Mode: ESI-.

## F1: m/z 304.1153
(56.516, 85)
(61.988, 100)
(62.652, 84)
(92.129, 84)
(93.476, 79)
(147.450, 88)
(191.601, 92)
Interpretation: Tentative composition C11H18N3O7-. This scan alone may not settle the call. Some main peaks are unassigned, so the spectrum may be mixed. Eluted at 176 s. Energy setting: 77.

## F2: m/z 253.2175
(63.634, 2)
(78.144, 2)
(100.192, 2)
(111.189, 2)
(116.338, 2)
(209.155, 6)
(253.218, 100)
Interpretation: The ion is C16H29O2-. This scan alone may not settle the call. Eluted at 176 s. Energy setting: 77.

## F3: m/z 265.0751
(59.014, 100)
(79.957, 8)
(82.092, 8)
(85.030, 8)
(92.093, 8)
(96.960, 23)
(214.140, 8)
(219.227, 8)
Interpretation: Ion C10H17O6S-, likely [M-H]- of C10H18O6S; structure open. This scan alone may not settle the call. Eluted at 177 s. Energy setting: 77.
Peak assignments: 96.960 HO4S- loss of C10H16O2; 85.030 C4H5O2- loss of C6H12O4S; 59.014 C2H3O2-

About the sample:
Source: Escherichia coli
Instrument: Thermo Orbitrap Exploris 240
Sample metadata: material: bacterial cell pellet; time: 0 h; treatment: untreated growth control; strain: clinical isolate
Dataset: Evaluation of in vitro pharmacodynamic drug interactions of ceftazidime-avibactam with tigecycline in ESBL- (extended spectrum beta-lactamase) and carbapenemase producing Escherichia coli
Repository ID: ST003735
